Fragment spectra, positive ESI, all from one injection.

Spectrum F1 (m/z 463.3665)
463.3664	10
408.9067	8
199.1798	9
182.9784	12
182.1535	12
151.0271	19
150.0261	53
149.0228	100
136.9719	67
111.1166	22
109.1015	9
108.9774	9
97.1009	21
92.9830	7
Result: By mass alone: 111.1166 C8H15+, 109.1015 C8H13+, 97.1009 C7H13+. Observed at 47.4 min.

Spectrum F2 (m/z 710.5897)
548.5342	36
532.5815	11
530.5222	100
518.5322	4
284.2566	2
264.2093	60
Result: Ion formula C42H80NO7+; adduct and structure open. This scan alone may not settle the call. Observed at 48.3 min.

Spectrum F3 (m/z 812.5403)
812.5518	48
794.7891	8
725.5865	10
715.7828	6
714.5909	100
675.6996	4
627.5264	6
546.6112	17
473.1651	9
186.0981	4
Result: Tentative composition C44H79NO10P+. Some main peaks are unassigned, so the spectrum may be mixed. Observed at 50.5 min.

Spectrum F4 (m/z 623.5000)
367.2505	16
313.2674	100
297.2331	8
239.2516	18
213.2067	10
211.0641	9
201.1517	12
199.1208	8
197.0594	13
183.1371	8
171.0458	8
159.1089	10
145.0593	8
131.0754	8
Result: Ion formula C41H67O4+; adduct and structure open. This scan alone may not settle the call. Some main peaks are unassigned, so the spectrum may be mixed. Observed at 52.0 min.

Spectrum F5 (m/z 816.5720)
718.4673	5	C37H69NO10P+
676.5280	7
675.5247	37
674.5168	5
492.7968	4
492.3341	5
207.0528	9
184.0728	100	C5H15NO4P+
162.9754	10	C3HNO7+•
110.9823	5
107.0855	4	C8H11+
95.0852	8	C7H11+
93.0700	8	C7H9+
91.0540	7	C7H7+
Result: A weak lead: PS 38:2, C44H82NO10P, [M+H]+. This scan alone may not settle the call. Estimated probability 0.67. Observed at 51.0 min.

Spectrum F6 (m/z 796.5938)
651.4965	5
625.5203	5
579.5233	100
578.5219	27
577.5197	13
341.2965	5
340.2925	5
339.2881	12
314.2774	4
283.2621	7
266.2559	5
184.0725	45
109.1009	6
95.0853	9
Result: By mass alone: 109.1009 C8H13+, 95.0853 C7H11+. Observed at 49.6 min.

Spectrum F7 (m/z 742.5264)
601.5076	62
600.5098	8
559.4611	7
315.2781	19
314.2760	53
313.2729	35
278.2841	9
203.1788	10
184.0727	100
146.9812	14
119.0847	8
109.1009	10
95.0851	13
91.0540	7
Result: Tentative composition C41H75NO8P+. The selected precursor is its M+2 isotope peak. Estimated probability 0.82. Observed at 52.7 min.

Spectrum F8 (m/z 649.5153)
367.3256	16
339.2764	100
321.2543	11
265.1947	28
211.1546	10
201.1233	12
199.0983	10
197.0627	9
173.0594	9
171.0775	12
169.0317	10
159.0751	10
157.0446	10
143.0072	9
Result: Tentative composition C43H69O4+. This scan alone may not settle the call. Some main peaks are unassigned, so the spectrum may be mixed. Observed at 52.6 min.

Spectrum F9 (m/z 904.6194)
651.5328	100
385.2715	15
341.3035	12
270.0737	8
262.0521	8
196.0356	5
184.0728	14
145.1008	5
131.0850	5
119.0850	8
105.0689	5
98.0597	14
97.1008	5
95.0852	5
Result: By mass alone: 145.1008 C11H13+, 131.0850 C10H11+, 119.0850 C9H11+, 105.0689 C8H9+, 95.0852 C7H11+. Observed at 49.3 min.

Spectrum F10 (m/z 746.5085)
728.5482	22
727.8041	3
605.6945	10
506.3275	2
478.2839	4
383.2550	34	C18H40O6P+
365.4435	3
364.2505	100
291.1876	3
Result: Tentative composition C43H73NO7P+. Estimated probability 0.61. Observed at 48.1 min.

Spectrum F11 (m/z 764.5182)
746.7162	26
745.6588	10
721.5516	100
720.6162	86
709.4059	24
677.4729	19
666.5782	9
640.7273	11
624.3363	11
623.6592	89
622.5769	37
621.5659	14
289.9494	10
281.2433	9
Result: Tentative composition C43H75NO8P+. This scan alone may not settle the call. Observed at 53.0 min.

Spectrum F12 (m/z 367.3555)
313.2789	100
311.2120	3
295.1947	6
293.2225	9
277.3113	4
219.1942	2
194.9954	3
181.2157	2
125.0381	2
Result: Tentative composition C24H47O2+. This scan alone may not settle the call. Some main peaks are unassigned, so the spectrum may be mixed. Observed at 48.7 min.

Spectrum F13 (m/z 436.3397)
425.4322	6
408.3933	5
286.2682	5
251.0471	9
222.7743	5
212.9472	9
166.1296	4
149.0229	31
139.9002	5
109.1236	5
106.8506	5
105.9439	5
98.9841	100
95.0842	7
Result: Tentative composition C26H46NO4+. Some main peaks are unassigned, so the spectrum may be mixed. Observed at 49.1 min.

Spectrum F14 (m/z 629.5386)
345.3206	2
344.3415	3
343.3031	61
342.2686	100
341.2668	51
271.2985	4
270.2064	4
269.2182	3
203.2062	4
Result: Tentative composition C41H71O4+. The selected precursor is its M+2 isotope peak. Observed at 49.8 min.

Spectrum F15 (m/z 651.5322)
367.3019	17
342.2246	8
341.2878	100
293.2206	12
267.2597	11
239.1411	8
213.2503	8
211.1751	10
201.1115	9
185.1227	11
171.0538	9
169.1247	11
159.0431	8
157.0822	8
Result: Ion formula C43H71O4+; adduct and structure open. This scan alone may not settle the call. Some main peaks are unassigned, so the spectrum may be mixed. Observed at 49.9 min.

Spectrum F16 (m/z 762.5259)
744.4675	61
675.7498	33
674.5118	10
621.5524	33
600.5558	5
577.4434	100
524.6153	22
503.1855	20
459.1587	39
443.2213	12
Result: Ion formula C40H77NO10P+; adduct and structure open. This scan alone may not settle the call. Observed at 51.2 min.

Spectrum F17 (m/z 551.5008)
551.5026	100	C35H67O4+ precursor
495.2647	2
284.2939	2
239.2364	28	C16H31O+
221.2258	6	C16H29+
165.1634	3	C12H21+
151.1477	4	C11H19+
137.1320	10	C10H17+
125.1322	3	C9H17+
123.1166	23	C9H15+
111.1167	6	C8H15+
109.1010	37	C8H13+
97.1010	15	C7H13+
95.0854	49	C7H11+
Result: Ion formula C35H67O4+; adduct and structure open. Likely class: Glycerolipids. Estimated probability 1.00. Observed at 47.9 min.

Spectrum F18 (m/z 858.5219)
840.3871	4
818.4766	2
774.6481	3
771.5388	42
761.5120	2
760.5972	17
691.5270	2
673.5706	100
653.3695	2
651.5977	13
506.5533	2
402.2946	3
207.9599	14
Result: Ion formula C46H78NNaO10P+; adduct and structure open. This scan alone may not settle the call. Observed at 50.5 min.

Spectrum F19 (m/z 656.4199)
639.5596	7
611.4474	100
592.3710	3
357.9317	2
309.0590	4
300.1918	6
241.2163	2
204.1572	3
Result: Formula candidates: C33H64NNaO8P+ (score 0.09, explains 73%). Observed at 47.4 min.

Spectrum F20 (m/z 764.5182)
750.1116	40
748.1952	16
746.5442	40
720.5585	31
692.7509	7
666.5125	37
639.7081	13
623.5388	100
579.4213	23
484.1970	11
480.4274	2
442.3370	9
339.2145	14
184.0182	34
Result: Ion formula C43H75NO8P+; adduct and structure open. This scan alone may not settle the call. Observed at 50.9 min.

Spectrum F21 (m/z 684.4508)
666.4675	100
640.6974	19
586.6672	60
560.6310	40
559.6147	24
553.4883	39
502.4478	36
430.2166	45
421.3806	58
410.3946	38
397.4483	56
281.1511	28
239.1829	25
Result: Likely siloxane background ion. This scan alone may not settle the call. Estimated probability 0.93. Observed at 47.6 min.

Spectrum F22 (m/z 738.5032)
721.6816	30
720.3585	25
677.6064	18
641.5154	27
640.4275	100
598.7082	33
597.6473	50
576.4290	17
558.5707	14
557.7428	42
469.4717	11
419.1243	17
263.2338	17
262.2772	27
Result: Ion formula C41H73NO8P+; adduct and structure open. This scan alone may not settle the call. Observed at 49.0 min.

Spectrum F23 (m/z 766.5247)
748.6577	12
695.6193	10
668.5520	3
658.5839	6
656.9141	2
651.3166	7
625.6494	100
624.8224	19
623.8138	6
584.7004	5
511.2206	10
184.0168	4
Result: Ion formula C43H75NO8P+; adduct and structure open. The selected precursor is its M+2 isotope peak. Observed at 51.9 min.

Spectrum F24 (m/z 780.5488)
722.1152	3
721.5004	100	C39H73NNaO7P+•
618.6559	14
600.6080	27	C41H78NO+
597.5386	15
Result: Likely formula C42H80NO8P ([M+Na]+, ion C42H80NNaO8P+). Likely class: Glycerophospholipids. This scan alone may not settle the call. Estimated probability 0.77. Observed at 51.8 min.

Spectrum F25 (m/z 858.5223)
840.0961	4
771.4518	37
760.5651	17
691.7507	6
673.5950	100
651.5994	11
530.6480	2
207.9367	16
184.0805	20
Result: Ion formula C46H78NNaO10P+; adduct and structure open. This scan alone may not settle the call. Observed at 49.3 min.

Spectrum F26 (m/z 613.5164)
613.5176	27	C40H69O4+ precursor
557.3050	14
501.2441	79
500.2408	37
327.2881	100	C20H39O3+
203.1785	18	C15H23+
133.1010	27	C10H13+
119.0852	27	C9H11+
109.1009	33	C8H13+
105.0696	28	C8H9+
97.1010	21	C7H13+
95.0853	57	C7H11+
93.0697	15	C7H9+
91.0539	32	C7H7+
Result: Tentative composition C40H69O4+. Observed at 47.8 min.

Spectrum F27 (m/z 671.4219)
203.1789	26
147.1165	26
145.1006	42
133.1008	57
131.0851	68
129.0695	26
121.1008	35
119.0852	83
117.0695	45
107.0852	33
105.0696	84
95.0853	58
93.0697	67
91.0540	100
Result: By mass alone: 147.1165 C11H15+, 145.1006 C11H13+, 133.1008 C10H13+, 131.0851 C10H11+, 129.0695 C10H9+, 121.1008 C9H13+, 119.0852 C9H11+, 117.0695 C9H9+, 107.0852 C8H11+, 105.0696 C8H9+, 95.0853 C7H11+, 93.0697 C7H9+, 91.0540 C7H7+. Formula candidates: C50H55O+ (score 0.08, explains 96%). Observed at 48.8 min.

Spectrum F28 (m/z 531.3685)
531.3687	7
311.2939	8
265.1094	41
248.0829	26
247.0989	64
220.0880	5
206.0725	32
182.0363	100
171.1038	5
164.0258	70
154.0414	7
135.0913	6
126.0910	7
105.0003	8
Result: By mass alone: 135.0913 C8H11N2+, 126.0910 C7H12NO+. Formula candidates: C32H52ClN2O2+ (score 0.13, explains 96%). Observed at 47.7 min.

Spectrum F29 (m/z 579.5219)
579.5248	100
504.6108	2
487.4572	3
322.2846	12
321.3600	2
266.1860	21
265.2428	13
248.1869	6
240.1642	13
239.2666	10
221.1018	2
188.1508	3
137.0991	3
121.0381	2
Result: Tentative composition C37H69O4+. The selected precursor is its M+2 isotope peak. Observed at 49.5 min.

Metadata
Source: Mus musculus
Acquired on: LTQ Orbitrap Velos
Strain: C57BL/6J
Time: 1 days
Treatment: wild-type West Nile virus
Method: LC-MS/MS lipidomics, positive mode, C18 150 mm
Material: brain cortex
Extract: MPLEx chloroform/methanol, lipid phase
Study: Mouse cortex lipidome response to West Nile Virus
Keywords: omics, lipidomics, WNV
Accession: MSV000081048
